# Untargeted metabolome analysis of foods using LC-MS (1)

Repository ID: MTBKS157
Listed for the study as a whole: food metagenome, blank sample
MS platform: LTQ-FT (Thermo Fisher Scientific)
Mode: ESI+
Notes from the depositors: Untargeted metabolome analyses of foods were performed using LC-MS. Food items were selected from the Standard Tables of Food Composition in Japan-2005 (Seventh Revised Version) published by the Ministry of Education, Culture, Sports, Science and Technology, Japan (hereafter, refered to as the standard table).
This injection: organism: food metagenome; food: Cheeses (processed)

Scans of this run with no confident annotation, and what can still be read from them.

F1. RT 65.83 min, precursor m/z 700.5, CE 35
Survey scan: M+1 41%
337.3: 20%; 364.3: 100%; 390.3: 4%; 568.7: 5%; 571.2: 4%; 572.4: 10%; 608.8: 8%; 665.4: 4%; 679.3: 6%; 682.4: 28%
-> Ion formula probably C39H75NO7P+. This ion alone may not settle the call. Confidence 0.56.

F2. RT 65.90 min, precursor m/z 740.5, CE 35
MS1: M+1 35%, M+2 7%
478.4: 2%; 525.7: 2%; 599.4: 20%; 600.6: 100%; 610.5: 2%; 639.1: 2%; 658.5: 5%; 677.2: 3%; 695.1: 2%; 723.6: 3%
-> Ion formula probably C39H76NNaO8P+. This ion alone may not settle the call.

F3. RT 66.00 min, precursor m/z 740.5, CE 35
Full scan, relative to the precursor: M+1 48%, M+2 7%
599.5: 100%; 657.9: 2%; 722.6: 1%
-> Tentatively the lipid PE 34:1 (C39H76NO8P, [M+Na]+). This ion alone may not settle the call. Confidence 0.68.

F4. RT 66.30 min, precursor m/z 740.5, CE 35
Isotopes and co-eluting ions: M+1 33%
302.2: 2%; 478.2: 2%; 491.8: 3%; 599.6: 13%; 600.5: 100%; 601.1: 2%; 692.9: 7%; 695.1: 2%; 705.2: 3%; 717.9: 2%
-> Ion formula probably C41H75NO8P+. This scan alone may not settle the call.

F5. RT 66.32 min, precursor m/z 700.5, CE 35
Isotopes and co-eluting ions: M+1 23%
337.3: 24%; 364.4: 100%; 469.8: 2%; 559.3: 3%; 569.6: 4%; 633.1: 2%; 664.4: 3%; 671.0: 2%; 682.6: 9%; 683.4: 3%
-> Ion formula probably C39H75NO7P+. This ion alone may not settle the call. Confidence 0.73.

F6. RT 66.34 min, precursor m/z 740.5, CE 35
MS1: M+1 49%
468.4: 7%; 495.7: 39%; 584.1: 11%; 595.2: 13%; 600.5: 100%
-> Ion formula probably C41H75NO8P+. This scan alone may not settle the call. Confidence 0.70.

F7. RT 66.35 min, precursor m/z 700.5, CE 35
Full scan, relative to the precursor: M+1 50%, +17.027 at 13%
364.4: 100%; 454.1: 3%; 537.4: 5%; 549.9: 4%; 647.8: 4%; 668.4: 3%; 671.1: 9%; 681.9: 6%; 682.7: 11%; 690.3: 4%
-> Ion formula probably C39H75NO7P+. This ion alone may not settle the call. Confidence 0.50.

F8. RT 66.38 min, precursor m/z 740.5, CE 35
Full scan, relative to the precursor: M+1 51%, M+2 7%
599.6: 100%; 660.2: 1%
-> Ion formula probably C41H75NO8P+. This scan alone may not settle the call.

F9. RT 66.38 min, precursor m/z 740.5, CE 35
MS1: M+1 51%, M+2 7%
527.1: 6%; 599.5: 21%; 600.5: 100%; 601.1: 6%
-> Ion formula probably C41H75NO8P+.

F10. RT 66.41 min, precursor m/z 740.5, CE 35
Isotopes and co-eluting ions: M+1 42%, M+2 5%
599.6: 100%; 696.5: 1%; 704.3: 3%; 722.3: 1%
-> Ion formula probably C41H75NO8P+. This scan alone may not settle the call.

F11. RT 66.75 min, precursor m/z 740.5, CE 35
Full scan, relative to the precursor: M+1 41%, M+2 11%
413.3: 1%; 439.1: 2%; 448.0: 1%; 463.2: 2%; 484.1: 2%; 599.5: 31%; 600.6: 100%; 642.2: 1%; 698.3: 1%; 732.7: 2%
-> Tentatively the lipid PE 34:1 (C39H76NO8P, [M+Na]+). This ion alone may not settle the call. Confidence 0.57.

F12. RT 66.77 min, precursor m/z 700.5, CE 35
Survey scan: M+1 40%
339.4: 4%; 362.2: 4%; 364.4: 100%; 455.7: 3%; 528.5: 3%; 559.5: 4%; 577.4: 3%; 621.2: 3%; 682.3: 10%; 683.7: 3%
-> Ion formula probably C39H75NO7P+. This ion alone may not settle the call.

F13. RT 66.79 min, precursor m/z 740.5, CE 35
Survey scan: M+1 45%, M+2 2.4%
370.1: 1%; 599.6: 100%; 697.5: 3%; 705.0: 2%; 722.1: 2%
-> Ion formula probably C39H76NNaO8P+. This ion alone may not settle the call.

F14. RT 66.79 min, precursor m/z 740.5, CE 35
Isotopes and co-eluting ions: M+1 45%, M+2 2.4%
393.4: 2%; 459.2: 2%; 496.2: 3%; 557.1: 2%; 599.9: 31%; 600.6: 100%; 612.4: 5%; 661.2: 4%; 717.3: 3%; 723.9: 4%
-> Ion formula probably C39H76NNaO8P+. This ion alone may not settle the call.

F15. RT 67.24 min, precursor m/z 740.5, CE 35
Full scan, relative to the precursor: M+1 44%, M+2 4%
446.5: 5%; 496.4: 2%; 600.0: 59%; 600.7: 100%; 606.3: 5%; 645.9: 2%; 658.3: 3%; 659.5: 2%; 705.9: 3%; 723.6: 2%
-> Ion formula probably C39H76NNaO8P+. This ion alone may not settle the call.

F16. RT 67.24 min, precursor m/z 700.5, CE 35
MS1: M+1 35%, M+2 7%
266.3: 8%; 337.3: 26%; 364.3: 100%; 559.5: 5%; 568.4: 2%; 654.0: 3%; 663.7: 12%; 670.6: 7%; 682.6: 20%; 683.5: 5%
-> Ion formula probably C39H75NO7P+. This ion alone may not settle the call. Confidence 0.74.

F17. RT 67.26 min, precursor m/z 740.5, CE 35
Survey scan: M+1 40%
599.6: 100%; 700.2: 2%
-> Tentatively the lipid PE 34:1 (C39H76NO8P, [M+Na]+). This ion alone may not settle the call. Confidence 0.65.

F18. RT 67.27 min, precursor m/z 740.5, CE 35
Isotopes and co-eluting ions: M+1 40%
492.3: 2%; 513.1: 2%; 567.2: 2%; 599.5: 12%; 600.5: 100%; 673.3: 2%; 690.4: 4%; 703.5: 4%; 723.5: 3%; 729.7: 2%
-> Ion formula probably C41H75NO8P+. Confidence 0.57.

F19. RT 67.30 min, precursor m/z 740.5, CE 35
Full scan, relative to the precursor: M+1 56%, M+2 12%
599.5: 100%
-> Ion formula probably C39H76NNaO8P+. This ion alone may not settle the call.

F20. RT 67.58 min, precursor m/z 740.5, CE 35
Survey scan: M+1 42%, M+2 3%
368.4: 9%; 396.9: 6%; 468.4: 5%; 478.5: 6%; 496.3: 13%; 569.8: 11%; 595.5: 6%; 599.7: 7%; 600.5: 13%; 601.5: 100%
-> Tentatively the lipid PE 34:1 (C39H76NO8P, [M+Na]+). This ion alone may not settle the call. Confidence 0.62.

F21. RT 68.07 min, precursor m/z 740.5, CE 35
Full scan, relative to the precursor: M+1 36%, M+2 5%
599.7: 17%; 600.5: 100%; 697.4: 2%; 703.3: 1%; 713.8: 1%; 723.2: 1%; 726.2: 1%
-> Ion formula probably C41H75NO8P+. Confidence 0.69.

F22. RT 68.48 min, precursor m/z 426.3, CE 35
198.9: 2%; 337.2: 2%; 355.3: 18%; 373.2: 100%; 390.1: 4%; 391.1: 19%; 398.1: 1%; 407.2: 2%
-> Ion formula probably C24H44NO5+. This scan alone may not settle the call. The spectrum may be mixed.

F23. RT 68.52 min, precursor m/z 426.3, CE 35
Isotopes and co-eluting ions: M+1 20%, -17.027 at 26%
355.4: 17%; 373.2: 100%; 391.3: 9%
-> Ion formula probably C24H44NO5+. This scan alone may not settle the call.

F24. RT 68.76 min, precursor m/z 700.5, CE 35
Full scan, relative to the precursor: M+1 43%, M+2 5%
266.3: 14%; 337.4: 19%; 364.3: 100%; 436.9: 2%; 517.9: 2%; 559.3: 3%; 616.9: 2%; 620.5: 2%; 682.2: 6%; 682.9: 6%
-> Ion formula probably C39H75NO7P+. This ion alone may not settle the call. Confidence 0.81.

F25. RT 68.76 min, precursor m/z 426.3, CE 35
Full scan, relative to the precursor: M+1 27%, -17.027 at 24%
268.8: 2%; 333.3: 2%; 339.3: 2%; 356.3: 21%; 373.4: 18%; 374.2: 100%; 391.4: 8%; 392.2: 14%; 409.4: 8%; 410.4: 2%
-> Ion formula probably C24H44NO5+. This scan alone may not settle the call.

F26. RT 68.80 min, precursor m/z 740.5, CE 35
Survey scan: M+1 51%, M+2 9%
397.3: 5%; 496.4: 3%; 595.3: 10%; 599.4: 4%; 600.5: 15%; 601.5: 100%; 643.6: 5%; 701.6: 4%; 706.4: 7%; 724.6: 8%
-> Tentatively the lipid PE 34:1 (C39H76NO8P, [M+Na]+). This ion alone may not settle the call. Confidence 0.68.

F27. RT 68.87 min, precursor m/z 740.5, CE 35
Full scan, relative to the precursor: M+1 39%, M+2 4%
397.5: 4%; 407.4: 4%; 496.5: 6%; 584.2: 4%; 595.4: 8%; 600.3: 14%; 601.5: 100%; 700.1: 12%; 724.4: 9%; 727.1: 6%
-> Probably PE 34:1, C39H76NO8P, as [M+Na]+. This ion alone may not settle the call. Confidence 0.70.

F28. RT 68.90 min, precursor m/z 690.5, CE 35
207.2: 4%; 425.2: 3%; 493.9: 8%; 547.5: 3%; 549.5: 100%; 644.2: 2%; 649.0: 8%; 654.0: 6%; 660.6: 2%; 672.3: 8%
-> Reads as inorganic or metal-containing ion. Confidence 0.65.

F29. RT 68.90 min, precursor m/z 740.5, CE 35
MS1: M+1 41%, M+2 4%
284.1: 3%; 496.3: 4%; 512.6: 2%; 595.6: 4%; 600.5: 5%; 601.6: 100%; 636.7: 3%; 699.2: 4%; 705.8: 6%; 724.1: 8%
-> Probably PE 34:1, C39H76NO8P, as [M+Na]+. This ion alone may not settle the call. Confidence 0.70.

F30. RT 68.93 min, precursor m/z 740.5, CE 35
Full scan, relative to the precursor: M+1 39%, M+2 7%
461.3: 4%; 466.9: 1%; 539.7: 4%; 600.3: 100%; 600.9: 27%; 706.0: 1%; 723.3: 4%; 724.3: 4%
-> Ion formula probably C39H76NNaO8P+. This ion alone may not settle the call.

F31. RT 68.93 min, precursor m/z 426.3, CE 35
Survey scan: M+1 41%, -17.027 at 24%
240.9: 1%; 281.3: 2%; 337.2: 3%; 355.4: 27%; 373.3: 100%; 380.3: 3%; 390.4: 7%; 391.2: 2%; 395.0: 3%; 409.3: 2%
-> Ion formula probably C24H44NO5+.

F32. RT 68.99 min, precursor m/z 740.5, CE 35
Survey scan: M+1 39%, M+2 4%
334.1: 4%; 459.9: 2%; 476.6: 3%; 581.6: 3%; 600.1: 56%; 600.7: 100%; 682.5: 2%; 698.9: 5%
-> Ion formula probably C39H76NNaO8P+. This ion alone may not settle the call.

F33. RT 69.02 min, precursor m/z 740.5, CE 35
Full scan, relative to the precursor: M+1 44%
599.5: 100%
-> Probably PE 34:1, C39H76NO8P, as [M+Na]+. This ion alone may not settle the call. Confidence 0.70.

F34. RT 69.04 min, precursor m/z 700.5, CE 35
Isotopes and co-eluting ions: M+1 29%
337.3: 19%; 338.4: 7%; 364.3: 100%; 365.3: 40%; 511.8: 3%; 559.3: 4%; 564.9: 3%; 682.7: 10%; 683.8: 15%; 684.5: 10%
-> Ion formula probably C39H75NO7P+. This ion alone may not settle the call. Confidence 0.78.
